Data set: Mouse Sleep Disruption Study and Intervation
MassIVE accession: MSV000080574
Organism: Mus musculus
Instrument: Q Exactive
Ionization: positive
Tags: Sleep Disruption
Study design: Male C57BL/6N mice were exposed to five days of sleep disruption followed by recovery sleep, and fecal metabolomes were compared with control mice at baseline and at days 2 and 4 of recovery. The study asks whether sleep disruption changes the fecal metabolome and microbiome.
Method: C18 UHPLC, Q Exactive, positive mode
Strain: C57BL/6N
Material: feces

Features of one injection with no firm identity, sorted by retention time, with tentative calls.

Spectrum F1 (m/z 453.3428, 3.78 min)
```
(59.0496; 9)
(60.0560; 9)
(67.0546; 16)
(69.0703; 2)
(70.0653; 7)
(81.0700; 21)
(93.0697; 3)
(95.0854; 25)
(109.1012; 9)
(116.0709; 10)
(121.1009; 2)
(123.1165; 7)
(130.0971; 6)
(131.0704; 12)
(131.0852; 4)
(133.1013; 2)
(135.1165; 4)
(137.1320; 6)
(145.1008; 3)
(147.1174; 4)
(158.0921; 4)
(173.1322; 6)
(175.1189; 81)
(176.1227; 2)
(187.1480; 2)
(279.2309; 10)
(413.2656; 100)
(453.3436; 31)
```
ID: Small ions: 173.1322 C13H17+, 137.1320 C10H17+, 131.0704 C6H11O3+, 130.0971 C5H12N3O+, 123.1165 C9H15+, 116.0709 C5H10NO2+, 109.1012 C8H13+, 95.0854 C7H11+, 81.0700 C6H9+, 70.0653 C4H8N+, 67.0546 C5H7+, 59.0496 C3H7O+. No confident formula. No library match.

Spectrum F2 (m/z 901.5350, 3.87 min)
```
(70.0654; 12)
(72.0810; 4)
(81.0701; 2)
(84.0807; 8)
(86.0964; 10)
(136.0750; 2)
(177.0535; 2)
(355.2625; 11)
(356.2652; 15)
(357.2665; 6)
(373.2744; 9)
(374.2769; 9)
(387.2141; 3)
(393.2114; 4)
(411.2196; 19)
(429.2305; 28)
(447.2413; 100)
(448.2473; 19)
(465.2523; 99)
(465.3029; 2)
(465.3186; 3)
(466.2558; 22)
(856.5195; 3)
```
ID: Small ions: 86.0964 C5H12N+, 84.0807 C5H10N+, 70.0654 C4H8N+. No confident formula. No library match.

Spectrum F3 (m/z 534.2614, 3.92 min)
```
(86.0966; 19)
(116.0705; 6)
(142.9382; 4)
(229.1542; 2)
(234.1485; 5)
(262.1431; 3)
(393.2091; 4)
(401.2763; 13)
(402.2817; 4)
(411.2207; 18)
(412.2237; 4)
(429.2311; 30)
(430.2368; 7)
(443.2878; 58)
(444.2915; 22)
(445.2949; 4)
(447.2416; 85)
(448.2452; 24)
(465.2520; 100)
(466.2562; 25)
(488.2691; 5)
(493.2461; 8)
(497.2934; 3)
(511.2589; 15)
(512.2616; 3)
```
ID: Small ions: 116.0705 C5H10NO2+, 86.0966 C5H12N+. Commonly read as 86.0966 (leucine or isoleucine immonium), though other structures fit. No confident formula. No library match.

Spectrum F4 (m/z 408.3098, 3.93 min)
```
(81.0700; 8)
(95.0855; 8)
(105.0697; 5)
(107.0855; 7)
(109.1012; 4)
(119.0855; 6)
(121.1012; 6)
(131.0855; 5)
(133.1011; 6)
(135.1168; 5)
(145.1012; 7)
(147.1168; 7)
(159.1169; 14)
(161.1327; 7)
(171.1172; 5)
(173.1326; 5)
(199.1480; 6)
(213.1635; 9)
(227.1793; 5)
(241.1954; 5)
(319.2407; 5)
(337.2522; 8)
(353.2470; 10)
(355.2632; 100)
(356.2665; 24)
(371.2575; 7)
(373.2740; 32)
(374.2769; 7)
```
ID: [M+NH4]+ of C24H38O4; a weak lead is 7alpha-hydroxy-3-oxo-5beta-cholan-24-oate, CC(CCC(=O)O)C1CCC2C3C(O)CC4CC(=O)CCC4(C)C3CCC12C or something close to it.
Fragment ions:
  373.2740 C24H37O3+ (loss of H2O + NH3)
  355.2632 C24H35O2+ (loss of 2 H2O + NH3)
  337.2522 C24H33O+ (loss of H9NO3)
  319.2407 C24H31+ (loss of H11NO4)
  213.1635 C16H21+
  199.1480 C15H19+
  173.1326 C13H17+
  171.1172 C13H15+
  161.1327 C12H17+
  159.1169 C12H15+
  147.1168 C11H15+
  145.1012 C11H13+
  135.1168 C10H15+
  133.1011 C10H13+
  131.0855 C10H11+
  121.1012 C9H13+
  119.0855 C9H11+
  109.1012 C8H13+
  107.0855 C8H11+
  105.0697 C8H9+
  95.0855 C7H11+
  81.0700 C6H9+
Chance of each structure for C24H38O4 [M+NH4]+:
  Apocholic acid, CC(CCC(=O)O)C1CCC2=C3CCC4CC(O)CCC4(C)C3CC(O)C21C, p=30%
  7alpha-hydroxy-3-oxo-5beta-cholan-24-oate, CC(CCC(=O)O)C1CCC2C3C(O)CC4CC(=O)CCC4(C)C3CCC12C, p=12%
  something else, p=58%

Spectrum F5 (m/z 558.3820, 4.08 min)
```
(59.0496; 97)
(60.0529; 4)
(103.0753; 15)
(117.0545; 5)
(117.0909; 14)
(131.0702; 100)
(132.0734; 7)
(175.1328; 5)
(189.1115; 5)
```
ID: Ion C26H56NO11+, likely [M+NH4]+ of C26H52O11; structure open. This scan alone may not settle the call.
Fragment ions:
  189.1115 C9H17O4+
  175.1328 C9H19O3+
  131.0702 C6H11O3+
  117.0909 C6H13O2+
  117.0545 C5H9O3+
  103.0753 C5H11O2+
  59.0496 C3H7O+

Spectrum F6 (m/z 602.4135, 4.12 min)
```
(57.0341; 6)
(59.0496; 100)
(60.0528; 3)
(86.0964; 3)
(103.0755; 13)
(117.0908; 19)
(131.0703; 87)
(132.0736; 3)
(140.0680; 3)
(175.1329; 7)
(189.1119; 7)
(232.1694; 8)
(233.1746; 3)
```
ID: Small ions: 103.0755 C5H11O2+, 59.0496 C3H7O+, 57.0341 C3H5O+. Tentative formulas, best first: C30H62NNaO7P+ (score 0.11, explains 87%). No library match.

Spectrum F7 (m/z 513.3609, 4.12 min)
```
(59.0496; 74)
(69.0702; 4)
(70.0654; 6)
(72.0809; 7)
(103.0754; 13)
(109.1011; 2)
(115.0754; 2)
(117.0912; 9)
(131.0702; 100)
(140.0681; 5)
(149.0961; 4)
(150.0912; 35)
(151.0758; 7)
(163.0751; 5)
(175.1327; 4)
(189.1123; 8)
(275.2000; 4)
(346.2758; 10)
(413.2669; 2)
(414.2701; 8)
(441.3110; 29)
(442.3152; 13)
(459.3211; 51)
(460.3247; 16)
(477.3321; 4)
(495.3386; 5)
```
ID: Small ions: 117.0912 C6H13O2+, 72.0809 C4H10N+, 70.0654 C4H8N+, 59.0496 C3H7O+. No confident formula. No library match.

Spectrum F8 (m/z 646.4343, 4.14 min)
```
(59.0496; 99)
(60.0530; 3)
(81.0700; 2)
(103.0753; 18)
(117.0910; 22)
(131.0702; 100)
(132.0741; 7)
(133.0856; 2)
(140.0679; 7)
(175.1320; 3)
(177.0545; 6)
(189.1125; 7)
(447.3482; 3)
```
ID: Tentative composition C30H64NO13+.
Fragment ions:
  189.1125 C9H17O4+
  177.0545 C10H9O3+
  131.0702 C6H11O3+
  117.0910 C6H13O2+
  103.0753 C5H11O2+
  59.0496 C3H7O+

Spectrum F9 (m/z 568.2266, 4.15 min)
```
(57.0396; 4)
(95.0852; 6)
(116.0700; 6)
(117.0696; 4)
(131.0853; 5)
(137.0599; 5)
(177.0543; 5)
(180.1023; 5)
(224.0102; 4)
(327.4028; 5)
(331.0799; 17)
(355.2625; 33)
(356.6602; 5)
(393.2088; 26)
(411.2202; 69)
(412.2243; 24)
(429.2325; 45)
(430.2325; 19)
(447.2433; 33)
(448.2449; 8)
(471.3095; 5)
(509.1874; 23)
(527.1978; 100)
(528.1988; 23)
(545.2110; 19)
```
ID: Small ions: 131.0853 C10H11+, 116.0700 C5H10NO2+, 95.0852 C7H11+. No confident formula. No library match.

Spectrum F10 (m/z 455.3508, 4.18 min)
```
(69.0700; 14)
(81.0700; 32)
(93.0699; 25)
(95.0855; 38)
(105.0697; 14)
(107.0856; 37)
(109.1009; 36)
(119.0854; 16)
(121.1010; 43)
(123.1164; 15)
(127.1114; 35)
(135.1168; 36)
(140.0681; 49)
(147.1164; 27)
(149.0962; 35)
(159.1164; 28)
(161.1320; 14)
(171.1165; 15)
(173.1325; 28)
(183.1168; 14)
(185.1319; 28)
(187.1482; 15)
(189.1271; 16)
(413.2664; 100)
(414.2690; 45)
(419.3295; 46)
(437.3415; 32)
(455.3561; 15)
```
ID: Mass differences fit H2O to 437.3415, 2 H2O to 419.3295. Small ions: 173.1325 C13H17+, 171.1165 C13H15+, 161.1320 C12H17+, 159.1164 C12H15+, 149.0962 C10H13O+, 147.1164 C11H15+, 135.1168 C10H15+, 123.1164 C9H15+, 121.1010 C9H13+, 119.0854 C9H11+, 109.1009 C8H13+, 107.0856 C8H11+, 105.0697 C8H9+, 95.0855 C7H11+, 93.0699 C7H9+, 81.0700 C6H9+, 69.0700 C5H9+. No confident formula. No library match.

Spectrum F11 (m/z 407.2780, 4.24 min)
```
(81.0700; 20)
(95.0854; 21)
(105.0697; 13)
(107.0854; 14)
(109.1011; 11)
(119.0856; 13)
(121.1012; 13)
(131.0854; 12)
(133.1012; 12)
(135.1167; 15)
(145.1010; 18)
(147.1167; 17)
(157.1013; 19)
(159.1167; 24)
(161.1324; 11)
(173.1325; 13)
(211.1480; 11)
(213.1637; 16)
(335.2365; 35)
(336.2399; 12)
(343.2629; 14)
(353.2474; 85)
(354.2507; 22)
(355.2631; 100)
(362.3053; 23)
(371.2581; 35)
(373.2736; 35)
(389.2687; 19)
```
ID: Ion formula C24H39O5+; adduct and structure open.
Fragment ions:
  389.2687 C24H37O4+ (loss of H2O)
  371.2581 C24H35O3+ (loss of 2 H2O)
  353.2474 C24H33O2+ (loss of 3 H2O)
  343.2629 C23H35O2+ (loss of CH2O2 + H2O)
  335.2365 C24H31O+ (loss of H8O4)
  213.1637 C16H21+
  211.1480 C16H19+
  173.1325 C13H17+
  161.1324 C12H17+
  159.1167 C12H15+
  157.1013 C12H13+
  147.1167 C11H15+
  145.1010 C11H13+
  135.1167 C10H15+
  133.1012 C10H13+
  131.0854 C10H11+
  121.1012 C9H13+
  119.0856 C9H11+
  109.1011 C8H13+
  107.0854 C8H11+
  105.0697 C8H9+
  95.0854 C7H11+
  81.0700 C6H9+

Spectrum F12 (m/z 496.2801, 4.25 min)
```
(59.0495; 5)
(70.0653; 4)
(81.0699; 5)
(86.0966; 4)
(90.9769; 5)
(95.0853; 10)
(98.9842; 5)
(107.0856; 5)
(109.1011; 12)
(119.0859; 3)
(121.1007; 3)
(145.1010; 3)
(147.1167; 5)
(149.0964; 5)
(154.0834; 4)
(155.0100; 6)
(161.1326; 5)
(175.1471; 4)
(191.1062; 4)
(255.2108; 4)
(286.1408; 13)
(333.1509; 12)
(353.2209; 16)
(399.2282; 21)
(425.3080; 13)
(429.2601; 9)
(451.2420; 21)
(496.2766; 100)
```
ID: Ion C26H39N3NaO5+, likely [M+Na]+ of C26H39N3O5; structure open. This ion alone may not settle the call.
Fragment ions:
  496.2766 C26H39N3NaO5+ precursor
  451.2420 C24H34N3NaO4+•
  429.2601 C24H38NaO5+ (loss of C2HN3)
  399.2282 C23H31N2O4+ (loss of C3H8NNaO)
  255.2108 C19H27+
  191.1062 C12H15O2+
  175.1471 C13H19+
  161.1326 C12H17+
  154.0834 C6H13NNaO2+
  149.0964 C10H13O+
  147.1167 C11H15+
  145.1010 C11H13+
  121.1007 C9H13+
  119.0859 C9H11+
  109.1011 C8H13+
  107.0856 C8H11+
  95.0853 C7H11+
  86.0966 C5H12N+
  81.0699 C6H9+
  70.0653 C4H8N+
  59.0495 C3H7O+

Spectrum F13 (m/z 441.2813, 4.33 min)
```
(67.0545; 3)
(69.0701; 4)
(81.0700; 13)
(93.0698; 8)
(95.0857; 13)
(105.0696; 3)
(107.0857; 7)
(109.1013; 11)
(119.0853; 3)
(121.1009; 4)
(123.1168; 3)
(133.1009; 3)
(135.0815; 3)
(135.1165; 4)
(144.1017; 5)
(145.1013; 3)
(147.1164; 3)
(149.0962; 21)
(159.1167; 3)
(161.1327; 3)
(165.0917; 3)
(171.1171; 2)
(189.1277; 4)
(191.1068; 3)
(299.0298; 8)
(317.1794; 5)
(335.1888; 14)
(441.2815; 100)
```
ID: Small ions: 171.1171 C13H15+, 165.0917 C10H13O2+, 161.1327 C12H17+, 159.1167 C12H15+, 149.0962 C10H13O+, 147.1164 C11H15+, 145.1013 C11H13+, 135.1165 C10H15+, 133.1009 C10H13+, 123.1168 C9H15+, 121.1009 C9H13+, 119.0853 C9H11+, 109.1013 C8H13+, 107.0857 C8H11+, 105.0696 C8H9+, 95.0857 C7H11+, 93.0698 C7H9+, 81.0700 C6H9+, 69.0701 C5H9+, 67.0545 C5H7+. No confident formula. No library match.

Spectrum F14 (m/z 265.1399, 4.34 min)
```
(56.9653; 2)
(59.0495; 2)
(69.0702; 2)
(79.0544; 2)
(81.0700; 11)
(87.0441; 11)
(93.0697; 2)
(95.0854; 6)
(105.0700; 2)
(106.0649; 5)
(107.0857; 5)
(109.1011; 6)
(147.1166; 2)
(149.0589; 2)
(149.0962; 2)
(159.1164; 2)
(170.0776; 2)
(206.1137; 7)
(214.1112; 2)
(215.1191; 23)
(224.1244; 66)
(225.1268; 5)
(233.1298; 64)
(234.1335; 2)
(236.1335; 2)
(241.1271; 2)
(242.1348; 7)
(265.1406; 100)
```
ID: Tentative composition C13H22NaO4+. Some main peaks are unassigned, so the spectrum may be mixed.

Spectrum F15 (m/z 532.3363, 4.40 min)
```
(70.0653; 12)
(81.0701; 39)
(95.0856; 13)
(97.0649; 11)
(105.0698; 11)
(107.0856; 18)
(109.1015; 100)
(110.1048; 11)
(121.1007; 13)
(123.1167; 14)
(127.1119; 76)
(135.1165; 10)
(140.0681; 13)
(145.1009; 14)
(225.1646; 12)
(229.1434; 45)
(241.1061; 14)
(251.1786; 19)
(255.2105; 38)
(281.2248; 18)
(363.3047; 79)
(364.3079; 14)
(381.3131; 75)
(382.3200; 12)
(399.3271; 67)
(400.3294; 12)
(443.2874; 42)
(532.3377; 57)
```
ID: Small ions: 145.1009 C11H13+, 135.1165 C10H15+, 127.1119 C8H15O+, 123.1167 C9H15+, 121.1007 C9H13+, 109.1015 C8H13+, 107.0856 C8H11+, 105.0698 C8H9+, 97.0649 C6H9O+, 95.0856 C7H11+, 81.0701 C6H9+, 70.0653 C4H8N+. Tentative formulas, best first: C25H52NNaO7P+ (score 0.49, explains 100%). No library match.

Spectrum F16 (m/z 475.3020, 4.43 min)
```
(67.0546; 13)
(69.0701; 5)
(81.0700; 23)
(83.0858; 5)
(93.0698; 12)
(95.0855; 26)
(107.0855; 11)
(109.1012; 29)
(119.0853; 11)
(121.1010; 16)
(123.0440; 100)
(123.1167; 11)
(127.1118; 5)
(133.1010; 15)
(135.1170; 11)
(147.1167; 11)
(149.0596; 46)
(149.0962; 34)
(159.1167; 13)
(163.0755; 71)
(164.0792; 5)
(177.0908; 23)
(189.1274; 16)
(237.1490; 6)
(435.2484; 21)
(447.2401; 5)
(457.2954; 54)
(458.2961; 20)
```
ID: Small ions: 159.1167 C12H15+, 149.0962 C10H13O+, 147.1167 C11H15+, 135.1170 C10H15+, 133.1010 C10H13+, 127.1118 C8H15O+, 123.1167 C9H15+, 121.1010 C9H13+, 119.0853 C9H11+, 109.1012 C8H13+, 107.0855 C8H11+, 95.0855 C7H11+, 93.0698 C7H9+, 83.0858 C6H11+, 81.0700 C6H9+, 69.0701 C5H9+, 67.0546 C5H7+. No confident formula. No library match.

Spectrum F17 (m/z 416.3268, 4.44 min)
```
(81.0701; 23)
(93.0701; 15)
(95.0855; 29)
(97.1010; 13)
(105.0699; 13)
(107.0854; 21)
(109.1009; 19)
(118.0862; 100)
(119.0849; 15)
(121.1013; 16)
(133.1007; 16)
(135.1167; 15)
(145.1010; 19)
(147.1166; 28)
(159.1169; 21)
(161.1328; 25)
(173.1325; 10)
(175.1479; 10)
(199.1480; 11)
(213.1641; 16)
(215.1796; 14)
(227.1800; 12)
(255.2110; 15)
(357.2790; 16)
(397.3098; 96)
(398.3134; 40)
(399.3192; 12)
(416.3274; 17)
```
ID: Small ions: 173.1325 C13H17+, 161.1328 C12H17+, 159.1169 C12H15+, 147.1166 C11H15+, 145.1010 C11H13+, 135.1167 C10H15+, 133.1007 C10H13+, 121.1013 C9H13+, 119.0849 C9H11+, 118.0862 C5H12NO2+, 109.1009 C8H13+, 107.0854 C8H11+, 105.0699 C8H9+, 97.1010 C7H13+, 95.0855 C7H11+, 93.0701 C7H9+, 81.0701 C6H9+. No confident formula. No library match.

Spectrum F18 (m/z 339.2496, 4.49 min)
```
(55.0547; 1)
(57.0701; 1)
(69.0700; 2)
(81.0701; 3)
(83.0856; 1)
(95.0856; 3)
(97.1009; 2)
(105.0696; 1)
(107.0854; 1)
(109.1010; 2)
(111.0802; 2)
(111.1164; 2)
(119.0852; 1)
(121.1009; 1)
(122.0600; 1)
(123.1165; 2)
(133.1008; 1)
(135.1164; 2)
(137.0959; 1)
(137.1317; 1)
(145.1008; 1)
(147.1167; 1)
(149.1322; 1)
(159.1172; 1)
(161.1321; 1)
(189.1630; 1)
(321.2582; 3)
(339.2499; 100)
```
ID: [M+Na]+ of C18H36O4; a weak lead is 9,10-Dihydroxystearic acid, CCCCCCCCC(O)C(O)CCCCCCCC(=O)O or something close to it. This ion alone may not settle the call.
Fragment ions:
  339.2499 C18H36NaO4+ precursor
  161.1321 C12H17+
  159.1172 C12H15+
  149.1322 C11H17+
  147.1167 C11H15+
  145.1008 C11H13+
  137.1317 C10H17+
  137.0959 C9H13O+
  135.1164 C10H15+
  133.1008 C10H13+
  123.1165 C9H15+
  121.1009 C9H13+
  119.0852 C9H11+
  111.1164 C8H15+
  111.0802 C7H11O+
  109.1010 C8H13+
  107.0854 C8H11+
  105.0696 C8H9+
  97.1009 C7H13+
  95.0856 C7H11+
  83.0856 C6H11+
  81.0701 C6H9+
  69.0700 C5H9+
  57.0701 C4H9+
  55.0547 C4H7+

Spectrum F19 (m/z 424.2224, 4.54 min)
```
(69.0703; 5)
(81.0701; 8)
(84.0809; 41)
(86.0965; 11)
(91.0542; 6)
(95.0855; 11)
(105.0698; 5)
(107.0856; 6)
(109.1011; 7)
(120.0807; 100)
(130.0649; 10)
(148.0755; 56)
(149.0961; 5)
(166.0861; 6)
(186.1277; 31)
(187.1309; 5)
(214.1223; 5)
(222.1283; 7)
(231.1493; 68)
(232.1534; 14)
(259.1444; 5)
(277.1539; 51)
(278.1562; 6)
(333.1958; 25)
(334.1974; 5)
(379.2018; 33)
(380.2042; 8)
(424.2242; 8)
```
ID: Ion C24H30N3O4+, likely [M+H]+ of C24H29N3O4; structure open.
Fragment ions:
  424.2242 C24H30N3O4+ precursor
  379.2018 C23H27N2O3+ (loss of CH3NO)
  333.1958 C22H25N2O+ (loss of C2H5NO3)
  277.1539 C15H21N2O3+
  259.1444 C15H19N2O2+
  231.1493 C14H19N2O+
  222.1283 C16H16N+
  214.1223 C14H16NO+
  186.1277 C13H16N+
  166.0861 C9H12NO2+
  149.0961 C10H13O+
  148.0755 C9H10NO+
  130.0649 C9H8N+
  120.0807 C8H10N+
  109.1011 C8H13+
  107.0856 C8H11+
  105.0698 C8H9+
  95.0855 C7H11+
  91.0542 C7H7+
  86.0965 C5H12N+
  84.0809 C5H10N+
  81.0701 C6H9+
  69.0703 C5H9+
